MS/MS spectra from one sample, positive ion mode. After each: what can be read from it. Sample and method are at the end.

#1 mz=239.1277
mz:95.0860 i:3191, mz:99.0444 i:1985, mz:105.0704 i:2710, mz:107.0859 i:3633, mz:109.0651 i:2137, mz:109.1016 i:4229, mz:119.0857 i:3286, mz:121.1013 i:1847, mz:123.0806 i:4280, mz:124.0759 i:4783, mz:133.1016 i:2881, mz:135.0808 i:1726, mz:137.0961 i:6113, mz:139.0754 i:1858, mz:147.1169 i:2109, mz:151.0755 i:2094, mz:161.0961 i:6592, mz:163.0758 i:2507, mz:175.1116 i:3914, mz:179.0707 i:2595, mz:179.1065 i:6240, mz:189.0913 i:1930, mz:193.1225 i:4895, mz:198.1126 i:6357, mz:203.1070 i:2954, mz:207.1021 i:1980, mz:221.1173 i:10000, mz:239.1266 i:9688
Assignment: Precursor loses H2O to 221.1173, CH2O2 to 193.1225, C2H4O2 to 179.1065, CH2O2 + H2O to 175.1116. Low-mass fragments fit 161.0961 C11H13O+, 147.1169 C11H15+, 137.0961 C9H13O+, 135.0808 C9H11O+, 133.1016 C10H13+, 123.0806 C8H11O+, 121.1013 C9H13+, 119.0857 C9H11+, 109.1016 C8H13+, 109.0651 C7H9O+, 107.0859 C8H11+, 105.0704 C8H9+, 99.0444 C5H7O2+, 95.0860 C7H11+. Formula: undetermined. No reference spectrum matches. Eluted at 5.0 min.

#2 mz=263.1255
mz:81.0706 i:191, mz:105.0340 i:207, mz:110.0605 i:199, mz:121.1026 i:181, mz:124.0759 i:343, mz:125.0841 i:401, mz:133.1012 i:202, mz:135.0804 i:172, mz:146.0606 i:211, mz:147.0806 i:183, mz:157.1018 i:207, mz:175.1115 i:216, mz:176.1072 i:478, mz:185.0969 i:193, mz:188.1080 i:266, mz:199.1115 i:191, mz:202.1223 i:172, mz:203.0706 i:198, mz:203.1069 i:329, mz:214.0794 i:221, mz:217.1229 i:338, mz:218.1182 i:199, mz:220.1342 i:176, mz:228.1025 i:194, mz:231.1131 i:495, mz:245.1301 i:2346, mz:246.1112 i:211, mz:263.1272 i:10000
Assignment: The ion is C13H20NaO4+. This ion alone may not settle the call. Eluted at 5.1 min.

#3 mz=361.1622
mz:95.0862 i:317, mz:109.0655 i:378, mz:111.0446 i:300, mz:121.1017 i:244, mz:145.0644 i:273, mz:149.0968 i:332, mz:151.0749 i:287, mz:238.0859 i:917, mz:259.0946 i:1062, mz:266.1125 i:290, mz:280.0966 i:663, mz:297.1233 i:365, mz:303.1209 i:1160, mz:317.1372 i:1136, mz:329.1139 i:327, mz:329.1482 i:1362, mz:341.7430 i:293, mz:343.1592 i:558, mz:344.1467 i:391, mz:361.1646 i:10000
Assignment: Ion C18H26NaO6+, likely [M+Na]+ of C18H26O6; structure open. This ion alone may not settle the call. Eluted at 5.0 min.
Peak formulas, by exact mass: 95.0862 = C7H11+; 109.0655 = C7H9O+; 111.0446 = C6H7O2+; 121.1017 = C9H13+; 145.0644 = C10H9O+; 149.0968 = C10H13O+; 151.0749 = C9H11O2+; 259.0946 = C13H16NaO4+ (loss of C5H10O2); 303.1209 = C15H20NaO5+ (loss of C3H6O); 317.1372 = C16H22NaO5+ (loss of C2H4O); 361.1646 = precursor

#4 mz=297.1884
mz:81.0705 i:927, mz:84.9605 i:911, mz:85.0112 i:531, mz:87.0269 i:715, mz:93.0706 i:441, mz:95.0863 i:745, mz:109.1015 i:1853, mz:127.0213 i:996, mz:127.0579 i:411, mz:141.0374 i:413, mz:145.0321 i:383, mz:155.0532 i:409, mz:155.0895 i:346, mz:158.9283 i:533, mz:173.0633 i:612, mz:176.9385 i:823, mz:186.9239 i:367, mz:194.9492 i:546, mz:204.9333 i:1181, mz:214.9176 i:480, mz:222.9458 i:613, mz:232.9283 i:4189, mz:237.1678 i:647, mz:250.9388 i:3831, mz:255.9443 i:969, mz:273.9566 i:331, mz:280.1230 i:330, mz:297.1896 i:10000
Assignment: Precursor loses C2H4O2 to 237.1678. Low-mass fragments fit 109.1015 C8H13+, 81.0705 C6H9+. Formula: undetermined. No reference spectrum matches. Eluted at 5.4 min.

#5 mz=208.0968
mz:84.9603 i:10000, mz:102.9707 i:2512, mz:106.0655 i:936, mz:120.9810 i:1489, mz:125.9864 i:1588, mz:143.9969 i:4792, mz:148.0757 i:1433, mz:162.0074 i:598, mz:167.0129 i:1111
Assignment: Best ion formula, uncertain: C11H14NO3+. Possibly formed in the source. Some main peaks are unassigned, so the spectrum may be mixed. Eluted at 5.0 min.

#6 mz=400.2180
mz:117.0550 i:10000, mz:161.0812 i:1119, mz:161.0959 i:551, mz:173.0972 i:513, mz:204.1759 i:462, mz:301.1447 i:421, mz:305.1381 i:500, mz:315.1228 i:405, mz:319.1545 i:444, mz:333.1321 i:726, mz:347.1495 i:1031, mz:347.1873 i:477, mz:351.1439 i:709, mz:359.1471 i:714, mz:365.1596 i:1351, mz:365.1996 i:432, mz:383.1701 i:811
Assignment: Best ion formula, uncertain: C16H34NO10+. Eluted at 5.1 min.
Peak formulas, by exact mass: 117.0550 = C5H9O3+; 161.0812 = C7H13O4+; 161.0959 = C11H13O+; 173.0972 = C12H13O+; 204.1759 = C14H22N+ (loss of C2H12O10)
Candidates for C16H30O10 [M+NH4]+, with the chance of each: O=C(O)CCOCCOCCOCCOCCOCCOCCC(=O)O 0.20; COC(=O)COCCOCCOCCOCCOCCOCCC(=O)O 0.05; COC(=O)COCCOCCOCCOCCOCCOCC(=O)OC 0.03; something else 0.72

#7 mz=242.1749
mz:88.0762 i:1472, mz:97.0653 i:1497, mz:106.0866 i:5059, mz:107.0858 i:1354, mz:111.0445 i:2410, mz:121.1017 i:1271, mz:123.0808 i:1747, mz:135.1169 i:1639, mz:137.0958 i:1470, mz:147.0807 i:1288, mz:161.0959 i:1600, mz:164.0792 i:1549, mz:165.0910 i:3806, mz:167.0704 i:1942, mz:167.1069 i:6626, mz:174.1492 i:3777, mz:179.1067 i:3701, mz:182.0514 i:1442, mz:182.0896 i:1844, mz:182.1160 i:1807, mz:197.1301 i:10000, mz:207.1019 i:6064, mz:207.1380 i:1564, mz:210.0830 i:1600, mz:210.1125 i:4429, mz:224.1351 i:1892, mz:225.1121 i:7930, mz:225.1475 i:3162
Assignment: Best ion formula, uncertain: C13H24NO3+. Eluted at 4.9 min.

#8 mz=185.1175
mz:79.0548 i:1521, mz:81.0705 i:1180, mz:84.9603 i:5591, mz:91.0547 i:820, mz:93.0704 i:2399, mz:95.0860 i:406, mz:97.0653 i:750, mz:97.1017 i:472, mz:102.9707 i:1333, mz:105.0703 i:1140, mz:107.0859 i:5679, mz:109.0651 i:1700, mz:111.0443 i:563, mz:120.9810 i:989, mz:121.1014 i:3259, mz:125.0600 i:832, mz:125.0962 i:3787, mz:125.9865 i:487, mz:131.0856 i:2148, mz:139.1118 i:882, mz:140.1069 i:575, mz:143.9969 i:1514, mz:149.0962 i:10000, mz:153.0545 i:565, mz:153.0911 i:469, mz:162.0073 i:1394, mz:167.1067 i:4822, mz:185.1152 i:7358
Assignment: Precursor loses H2O to 167.1067, 2 H2O to 149.0962, C2H4O2 to 125.0962, CH2O2 + H2O to 121.1014. Low-mass fragments fit 140.1069 C8H14NO+, 139.1118 C9H15O+, 125.0962 C8H13O+, 125.0600 C7H9O2+, 121.1014 C9H13+, 111.0443 C6H7O2+, 109.0651 C7H9O+, 107.0859 C8H11+, 97.0653 C6H9O+, 93.0704 C7H9+, 81.0705 C6H9+, 79.0548 C6H7+. Formula: undetermined. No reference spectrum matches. Eluted at 4.8 min.

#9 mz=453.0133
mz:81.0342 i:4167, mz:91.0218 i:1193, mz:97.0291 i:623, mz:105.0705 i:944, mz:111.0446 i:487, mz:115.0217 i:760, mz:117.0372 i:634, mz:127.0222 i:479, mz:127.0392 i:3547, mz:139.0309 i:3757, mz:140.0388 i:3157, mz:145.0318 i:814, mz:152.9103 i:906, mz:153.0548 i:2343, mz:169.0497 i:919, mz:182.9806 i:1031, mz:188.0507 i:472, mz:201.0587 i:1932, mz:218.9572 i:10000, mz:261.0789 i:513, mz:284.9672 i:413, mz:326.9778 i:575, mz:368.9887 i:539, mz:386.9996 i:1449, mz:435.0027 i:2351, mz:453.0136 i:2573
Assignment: Precursor loses H2O to 435.0027. Low-mass fragments fit 169.0497 C8H9O4+, 153.0548 C8H9O3+, 127.0392 C6H7O3+, 105.0705 C8H9+, 97.0291 C5H5O2+, 81.0342 C5H5O+. Formula: undetermined. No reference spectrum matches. Eluted at 5.4 min.

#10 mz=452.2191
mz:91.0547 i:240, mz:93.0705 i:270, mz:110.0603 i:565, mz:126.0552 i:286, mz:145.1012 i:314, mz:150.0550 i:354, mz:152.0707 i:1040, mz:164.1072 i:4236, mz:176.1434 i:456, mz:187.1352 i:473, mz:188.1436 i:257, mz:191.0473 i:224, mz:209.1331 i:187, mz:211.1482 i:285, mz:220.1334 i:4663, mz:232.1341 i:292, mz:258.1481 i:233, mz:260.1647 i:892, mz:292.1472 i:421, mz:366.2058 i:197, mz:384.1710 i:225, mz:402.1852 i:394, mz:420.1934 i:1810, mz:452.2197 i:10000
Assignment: Precursor loses CH4O to 420.1934. Candidate ion formulas, none certain: C23H35NO6P+, score 0.78. If right, neutral C23H34NO6P, [M+H]+. Assuming C23H35NO6P+: assigned ions: 420.1934 C22H31NO5P+, 260.1647 C16H22NO2+, 232.1341 C14H18NO2+, 220.1334 C13H18NO2+, 211.1482 C16H19+, 209.1331 C16H17+, 191.0473 C7H12O4P+, 188.1436 C13H18N+, 176.1434 C12H18N+, 164.1072 C10H14NO+, 152.0707 C8H10NO2+, 150.0550 C8H8NO2+, 145.1012 C11H13+, 126.0552 C6H8NO2+, 110.0603 C6H8NO+, 93.0705 C7H9+, 91.0547 C7H7+. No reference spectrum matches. Eluted at 5.3 min.

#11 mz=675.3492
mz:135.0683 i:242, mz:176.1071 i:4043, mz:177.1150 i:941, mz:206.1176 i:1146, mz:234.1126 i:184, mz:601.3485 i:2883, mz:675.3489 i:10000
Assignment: Candidate ion formulas, none certain: C35H51N2O11+, score 0.14. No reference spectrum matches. Eluted at 5.7 min.

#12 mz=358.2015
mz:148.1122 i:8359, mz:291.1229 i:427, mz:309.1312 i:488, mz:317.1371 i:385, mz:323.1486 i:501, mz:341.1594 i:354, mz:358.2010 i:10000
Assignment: The ion is C21H28NO4+. A better scan would help confirm this. Eluted at 5.1 min.
Peak formulas, by exact mass: 148.1122 = C10H14N+; 358.2010 = precursor

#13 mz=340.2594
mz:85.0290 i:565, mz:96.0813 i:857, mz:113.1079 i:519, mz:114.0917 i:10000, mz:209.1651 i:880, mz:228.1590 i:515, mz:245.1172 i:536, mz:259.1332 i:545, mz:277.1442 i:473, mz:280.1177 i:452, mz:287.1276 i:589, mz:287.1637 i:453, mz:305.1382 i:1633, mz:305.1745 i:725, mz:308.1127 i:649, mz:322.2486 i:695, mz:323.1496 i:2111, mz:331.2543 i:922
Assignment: Ion C18H34N3O3+, likely [M+H]+ of C18H33N3O3; structure open. Eluted at 5.2 min.
Peak formulas, by exact mass: 85.0290 = C4H5O2+; 96.0813 = C6H10N+; 113.1079 = C6H13N2+; 114.0917 = C6H12NO+; 209.1651 = C12H21N2O+ (loss of C6H13NO2); 228.1590 = C12H22NO3+ (loss of C6H12N2)
Candidates for C18H33N3O3 [M+H]+, with the chance of each: O=C1CCCCCNC(=O)CCCCCNC(=O)CCCCCN1 0.24; something else 0.76

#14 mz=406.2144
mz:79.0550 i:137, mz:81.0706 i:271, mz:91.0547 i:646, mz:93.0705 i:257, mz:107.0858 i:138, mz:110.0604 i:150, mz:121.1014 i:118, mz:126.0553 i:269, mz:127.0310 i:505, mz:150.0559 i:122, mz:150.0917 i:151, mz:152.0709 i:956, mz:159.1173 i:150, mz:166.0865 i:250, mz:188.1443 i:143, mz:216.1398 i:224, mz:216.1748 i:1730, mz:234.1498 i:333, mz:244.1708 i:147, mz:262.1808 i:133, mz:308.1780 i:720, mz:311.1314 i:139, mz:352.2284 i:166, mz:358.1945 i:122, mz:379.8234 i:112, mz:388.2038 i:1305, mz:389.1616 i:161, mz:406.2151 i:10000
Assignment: [M+H]+ of C23H32ClNO3; a weak lead is halichlorine, CC1C=CC(O)C=C(Cl)CCOC(=O)C2=CCC3CCCC4(CCCC14)N3C2 or something close to it. Eluted at 5.4 min.
Peak formulas, by exact mass: 79.0550 = C6H7+; 81.0706 = C6H9+; 91.0547 = C7H7+; 93.0705 = C7H9+; 107.0858 = C8H11+; 110.0604 = C6H8NO+; 121.1014 = C9H13+; 126.0553 = C6H8NO2+; 127.0310 = C7H8Cl+; 150.0559 = C8H8NO2+; 150.0917 = C9H12NO+; 152.0709 = C8H10NO2+; 159.1173 = C12H15+; 166.0865 = C9H12NO2+; 188.1443 = C13H18N+; 216.1398 = C14H18NO+ (loss of C9H15ClO2); 216.1748 = C15H22N+ (loss of C8H11ClO3); 234.1498 = C14H20NO2+ (loss of C9H13ClO); 244.1708 = C16H22NO+ (loss of C7H11ClO2); 262.1808 = C16H24NO2+ (loss of C7H9ClO); 308.1780 = C18H27ClNO+ (loss of C5H6O2); 352.2284 = C23H30NO2+ (loss of H3ClO); 358.1945 = C22H29ClNO+ (loss of CH4O2); 388.2038 = C23H31ClNO2+ (loss of H2O); 406.2151 = precursor
Candidates for C23H32ClNO3 [M+H]+, with the chance of each: halichlorine, CC1C=CC(O)C=C(Cl)CCOC(=O)C2=CCC3CCCC4(CCCC14)N3C2 0.27; something else 0.73

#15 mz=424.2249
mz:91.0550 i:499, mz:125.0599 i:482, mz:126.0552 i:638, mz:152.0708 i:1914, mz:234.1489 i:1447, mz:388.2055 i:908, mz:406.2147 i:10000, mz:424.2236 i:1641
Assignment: Ion C23H35ClNO4+, likely [M+H]+ of C23H34ClNO4; structure open. Eluted at 5.7 min.
Peak formulas, by exact mass: 91.0550 = C7H7+; 125.0599 = C7H9O2+; 126.0552 = C6H8NO2+; 152.0708 = C8H10NO2+; 234.1489 = C14H20NO2+ (loss of C9H15ClO2); 388.2055 = C23H31ClNO2+ (loss of 2 H2O); 406.2147 = C23H33ClNO3+ (loss of H2O); 424.2236 = precursor

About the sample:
Source given for the study: environmental samples
Instrument: Q Exactive
Study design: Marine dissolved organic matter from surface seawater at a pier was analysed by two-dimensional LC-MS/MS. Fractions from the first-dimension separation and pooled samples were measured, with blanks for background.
Setting: surface seawater, pier
Method: acidic mobile phase
Material: seawater dissolved organic matter
Study: 2D-DOM I
